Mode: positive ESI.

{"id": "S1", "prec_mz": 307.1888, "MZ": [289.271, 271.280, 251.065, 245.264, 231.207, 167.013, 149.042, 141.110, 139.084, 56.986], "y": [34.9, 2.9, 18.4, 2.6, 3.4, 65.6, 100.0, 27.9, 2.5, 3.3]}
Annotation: Ion formula C18H27O4+; adduct and structure open. A better scan would help confirm this. Much of the strong signal is not assigned to this ion. Eluted at 44.3 min.

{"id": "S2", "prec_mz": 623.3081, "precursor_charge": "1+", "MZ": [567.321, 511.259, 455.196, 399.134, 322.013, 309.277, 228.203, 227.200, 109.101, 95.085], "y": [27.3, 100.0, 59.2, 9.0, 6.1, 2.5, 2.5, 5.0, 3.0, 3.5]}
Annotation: Tentative formulas, best first: C38H43N2O6+, score 0.09. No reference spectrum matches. Eluted at 44.3 min.

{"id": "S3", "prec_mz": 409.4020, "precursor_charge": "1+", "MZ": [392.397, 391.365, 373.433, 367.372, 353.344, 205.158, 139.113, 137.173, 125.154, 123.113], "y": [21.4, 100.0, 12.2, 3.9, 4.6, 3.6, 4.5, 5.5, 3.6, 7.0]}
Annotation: Ion formula C27H53O2+; adduct and structure open. A better scan would help confirm this. Much of the strong signal is not assigned to this ion. Eluted at 44.6 min.

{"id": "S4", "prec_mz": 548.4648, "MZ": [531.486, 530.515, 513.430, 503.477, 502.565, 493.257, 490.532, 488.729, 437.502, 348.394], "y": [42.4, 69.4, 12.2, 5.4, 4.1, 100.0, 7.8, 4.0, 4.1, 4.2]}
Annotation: Best ion formula, uncertain: C34H62NO4+. A better scan would help confirm this. Much of the strong signal is not assigned to this ion. Eluted at 44.6 min.

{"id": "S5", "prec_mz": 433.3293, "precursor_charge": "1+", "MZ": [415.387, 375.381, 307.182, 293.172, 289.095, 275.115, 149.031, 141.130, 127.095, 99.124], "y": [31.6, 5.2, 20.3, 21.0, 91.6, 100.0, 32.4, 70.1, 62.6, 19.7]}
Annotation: Ion formula C27H45O4+; adduct and structure open. A better scan would help confirm this. Much of the strong signal is not assigned to this ion. Eluted at 44.9 min.

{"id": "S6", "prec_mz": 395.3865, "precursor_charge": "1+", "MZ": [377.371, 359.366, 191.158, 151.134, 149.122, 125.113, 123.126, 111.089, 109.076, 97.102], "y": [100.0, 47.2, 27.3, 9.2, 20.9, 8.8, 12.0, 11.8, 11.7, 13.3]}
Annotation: Best ion formula, uncertain: C26H51O2+. Eluted at 45.0 min.

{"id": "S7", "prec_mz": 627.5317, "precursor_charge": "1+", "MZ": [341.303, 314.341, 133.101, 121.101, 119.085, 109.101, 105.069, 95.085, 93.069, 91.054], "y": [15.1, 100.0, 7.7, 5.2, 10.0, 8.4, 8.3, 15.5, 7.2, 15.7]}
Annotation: Best ion formula, uncertain: C41H71O4+. Much of the strong signal is not assigned to this ion. Eluted at 45.0 min.

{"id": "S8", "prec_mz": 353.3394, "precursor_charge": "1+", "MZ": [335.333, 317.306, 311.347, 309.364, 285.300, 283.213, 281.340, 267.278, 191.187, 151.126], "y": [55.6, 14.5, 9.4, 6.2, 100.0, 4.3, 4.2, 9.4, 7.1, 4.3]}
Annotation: Ion formula C23H45O2+; adduct and structure open. A better scan would help confirm this. Eluted at 45.1 min.

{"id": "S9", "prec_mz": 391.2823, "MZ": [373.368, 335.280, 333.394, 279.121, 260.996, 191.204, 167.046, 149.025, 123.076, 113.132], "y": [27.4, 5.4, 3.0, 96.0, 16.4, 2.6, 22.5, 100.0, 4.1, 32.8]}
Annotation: Best ion formula, uncertain: C24H39O4+. Eluted at 45.3 min.

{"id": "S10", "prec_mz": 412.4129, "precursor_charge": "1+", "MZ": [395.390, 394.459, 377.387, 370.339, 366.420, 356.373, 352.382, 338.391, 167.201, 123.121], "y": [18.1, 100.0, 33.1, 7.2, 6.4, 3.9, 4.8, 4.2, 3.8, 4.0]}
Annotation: Best ion formula, uncertain: C26H54NO2+. Much of the strong signal is not assigned to this ion. Eluted at 45.6 min.

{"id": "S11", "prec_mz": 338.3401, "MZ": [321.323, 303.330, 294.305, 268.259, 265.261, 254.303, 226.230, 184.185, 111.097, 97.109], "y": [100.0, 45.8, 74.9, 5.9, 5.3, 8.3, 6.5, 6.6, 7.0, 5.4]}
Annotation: Best ion formula, uncertain: C22H44NO+. This ion alone may not settle the call. Eluted at 45.7 min.

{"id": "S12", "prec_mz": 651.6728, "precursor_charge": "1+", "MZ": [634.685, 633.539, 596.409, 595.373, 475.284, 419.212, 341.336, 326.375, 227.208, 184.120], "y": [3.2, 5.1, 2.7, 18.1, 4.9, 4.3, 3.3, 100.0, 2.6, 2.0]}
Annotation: Best ion formula, uncertain: C42H87N2O2+. A better scan would help confirm this. Eluted at 45.9 min.

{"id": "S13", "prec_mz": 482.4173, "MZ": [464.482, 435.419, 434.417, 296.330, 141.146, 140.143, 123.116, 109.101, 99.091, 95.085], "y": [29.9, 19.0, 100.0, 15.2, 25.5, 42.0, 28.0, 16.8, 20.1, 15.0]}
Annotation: Low-mass fragments fit 140.143 C9H18N+, 123.116 C9H15+, 109.101 C8H13+, 99.091 C5H11N2+, 95.085 C7H11+. Formula: undetermined. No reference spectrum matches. Eluted at 45.9 min.

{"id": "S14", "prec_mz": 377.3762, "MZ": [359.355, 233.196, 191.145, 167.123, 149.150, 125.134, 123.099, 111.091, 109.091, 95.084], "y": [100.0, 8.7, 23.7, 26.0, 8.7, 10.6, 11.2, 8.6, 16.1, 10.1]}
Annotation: Best ion formula, uncertain: C26H49O+. A better scan would help confirm this. Eluted at 45.9 min.

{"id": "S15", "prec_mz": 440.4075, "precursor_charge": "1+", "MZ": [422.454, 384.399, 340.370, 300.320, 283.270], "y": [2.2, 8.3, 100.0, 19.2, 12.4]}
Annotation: Ion formula C27H54NO3+; adduct and structure open. A better scan would help confirm this. Eluted at 46.0 min.

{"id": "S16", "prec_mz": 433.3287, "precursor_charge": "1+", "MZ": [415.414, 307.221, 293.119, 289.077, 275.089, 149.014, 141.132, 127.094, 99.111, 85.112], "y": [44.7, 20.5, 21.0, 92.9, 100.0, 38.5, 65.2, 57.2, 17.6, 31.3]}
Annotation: Ion formula C27H45O4+; adduct and structure open. A better scan would help confirm this. Much of the strong signal is not assigned to this ion. Eluted at 46.0 min.

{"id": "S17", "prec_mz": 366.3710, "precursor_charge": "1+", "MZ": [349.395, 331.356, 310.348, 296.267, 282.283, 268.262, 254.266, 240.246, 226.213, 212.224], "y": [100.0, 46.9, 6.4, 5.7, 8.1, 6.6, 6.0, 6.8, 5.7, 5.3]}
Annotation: Ion formula C24H48NO+; adduct and structure open. A better scan would help confirm this. Much of the strong signal is not assigned to this ion. Eluted at 46.1 min.

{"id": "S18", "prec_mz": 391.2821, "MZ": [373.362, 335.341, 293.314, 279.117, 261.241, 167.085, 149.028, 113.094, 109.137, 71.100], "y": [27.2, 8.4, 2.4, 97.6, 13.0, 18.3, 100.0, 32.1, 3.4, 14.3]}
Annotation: Best ion formula, uncertain: C24H39O4+. Much of the strong signal is not assigned to this ion. Eluted at 46.3 min.

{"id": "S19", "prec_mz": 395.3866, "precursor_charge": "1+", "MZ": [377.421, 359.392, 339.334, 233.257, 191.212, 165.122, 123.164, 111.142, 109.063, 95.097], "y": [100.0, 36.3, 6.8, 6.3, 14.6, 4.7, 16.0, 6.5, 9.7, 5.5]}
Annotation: Ion formula C26H51O2+; adduct and structure open. A better scan would help confirm this. Much of the strong signal is not assigned to this ion. Eluted at 46.7 min.

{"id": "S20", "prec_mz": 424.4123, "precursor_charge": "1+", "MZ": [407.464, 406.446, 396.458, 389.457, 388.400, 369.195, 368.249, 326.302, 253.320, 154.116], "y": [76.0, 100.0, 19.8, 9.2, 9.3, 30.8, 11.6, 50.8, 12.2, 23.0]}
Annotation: Best ion formula, uncertain: C27H54NO2+. This ion alone may not settle the call. Much of the strong signal is not assigned to this ion. Eluted at 46.7 min.

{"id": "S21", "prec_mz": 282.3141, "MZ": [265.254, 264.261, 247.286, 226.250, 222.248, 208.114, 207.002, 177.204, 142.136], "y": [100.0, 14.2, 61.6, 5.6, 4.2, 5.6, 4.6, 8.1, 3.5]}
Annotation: Best ion formula, uncertain: C19H40N+. Eluted at 46.8 min.

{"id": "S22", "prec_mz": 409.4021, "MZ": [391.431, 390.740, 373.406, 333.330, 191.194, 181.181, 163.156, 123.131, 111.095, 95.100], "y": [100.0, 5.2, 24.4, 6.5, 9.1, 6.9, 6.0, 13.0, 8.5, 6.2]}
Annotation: Ion formula C27H53O2+; adduct and structure open. A better scan would help confirm this. Much of the strong signal is not assigned to this ion. Eluted at 46.8 min.

{"id": "S23", "prec_mz": 607.3878, "precursor_charge": "1+", "MZ": [607.389, 551.327, 495.264, 439.202], "y": [12.6, 62.5, 100.0, 5.2], "annotation": ["C38H56O4P+ precursor", "C34H48O4P+ loss of C4H8", "C30H40O4P+ loss of C8H16", "C26H32O4P+ loss of C12H24"]}
Annotation: Best ion formula, uncertain: C38H56O4P+. Eluted at 47.0 min.
Possible structures for C38H55O4P [M+H]+ (probability): CC(C)(C)c1ccc(OP(=O)(Oc2ccc(C(C)(C)C)cc2C(C)(C)C)Oc2ccc(C(C)(C)C)cc2C(C)(C)C)cc1 (in silico), p=14% | not listed, p=86%

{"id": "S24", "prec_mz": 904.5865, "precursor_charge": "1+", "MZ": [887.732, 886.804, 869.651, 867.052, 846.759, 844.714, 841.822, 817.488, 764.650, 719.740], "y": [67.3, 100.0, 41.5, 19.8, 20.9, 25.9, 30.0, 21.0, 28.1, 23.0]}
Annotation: Best ion formula, uncertain: C47H87NO13P+. Much of the strong signal is not assigned to this ion. Eluted at 47.1 min.

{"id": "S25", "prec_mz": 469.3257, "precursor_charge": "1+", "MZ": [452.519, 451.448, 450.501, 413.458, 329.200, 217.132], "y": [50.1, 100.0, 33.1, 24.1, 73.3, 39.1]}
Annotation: Best ion formula, uncertain: C28H46NaO4+. This ion alone may not settle the call. Eluted at 47.2 min.

{"id": "S26", "prec_mz": 625.5168, "MZ": [625.517, 339.288, 265.252, 203.179, 133.101, 121.101, 119.085, 109.101, 95.085, 91.054], "y": [100.0, 92.3, 14.4, 18.6, 11.3, 12.5, 13.0, 13.5, 19.4, 15.4], "annotation": ["C41H69O4+ precursor", "C21H39O3+", "C18H33O+", "C15H23+", "C10H13+", "C9H13+", "C9H11+", "C8H13+", "C7H11+", "C7H7+"]}
Annotation: C41H69O4+; most likely C41H70O5 as [M+H-H2O]+. No structure assigned. Eluted at 47.2 min.

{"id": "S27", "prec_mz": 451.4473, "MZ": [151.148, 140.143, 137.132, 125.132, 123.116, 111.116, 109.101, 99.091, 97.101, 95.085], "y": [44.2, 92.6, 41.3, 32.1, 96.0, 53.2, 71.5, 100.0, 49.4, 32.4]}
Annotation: Low-mass fragments fit 151.148 C11H19+, 140.143 C9H18N+, 137.132 C10H17+, 125.132 C9H17+, 123.116 C9H15+, 111.116 C8H15+, 109.101 C8H13+, 99.091 C5H11N2+, 97.101 C7H13+, 95.085 C7H11+. Formula: undetermined. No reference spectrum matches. Eluted at 47.3 min.

{"id": "S28", "prec_mz": 885.5443, "MZ": [867.680, 625.575, 603.536, 581.291, 343.294, 339.391, 309.260, 283.160, 269.241], "y": [6.3, 100.0, 3.1, 2.3, 3.3, 3.3, 2.1, 6.0, 2.6], "annotation": ["", "C39H77O5+", "", "", "", "", "", "", ""]}
Annotation: C47H82O13P+; most likely C47H81O13P as [M+H]+. No structure assigned. A better scan would help confirm this. Eluted at 47.5 min.

{"id": "S29", "prec_mz": 479.4790, "precursor_charge": "1+", "MZ": [165.163, 151.148, 140.143, 137.132, 125.132, 123.116, 111.116, 109.101, 97.101, 95.085], "y": [19.5, 60.4, 84.0, 44.9, 28.1, 75.4, 72.9, 100.0, 67.2, 46.2], "annotation": ["C12H21+", "C11H19+", "", "C10H17+", "C9H17+", "C9H15+", "C8H15+", "C8H13+", "C7H13+", "C7H11+"]}
Annotation: Best ion formula, uncertain: C32H63O2+. A better scan would help confirm this. Eluted at 47.6 min.

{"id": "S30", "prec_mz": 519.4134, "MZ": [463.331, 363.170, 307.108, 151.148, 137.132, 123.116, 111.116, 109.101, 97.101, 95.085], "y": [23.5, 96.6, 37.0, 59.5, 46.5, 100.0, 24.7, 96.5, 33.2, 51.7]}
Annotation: Low-mass fragments fit 151.148 C11H19+, 137.132 C10H17+, 123.116 C9H15+, 111.116 C8H15+, 109.101 C8H13+, 97.101 C7H13+, 95.085 C7H11+. Formula: undetermined. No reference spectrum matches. Eluted at 47.6 min.

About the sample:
Species: Homo sapiens
Mass spectrometer: LTQ Orbitrap Velos
Sample: treatment: mock infection; extract: MPLEx chloroform phase (lipids); method: lipidomics, positive mode, HSS T3 column, LTQ Orbitrap Velos; time: 48 h; material: primary human microvascular endothelial cells
Data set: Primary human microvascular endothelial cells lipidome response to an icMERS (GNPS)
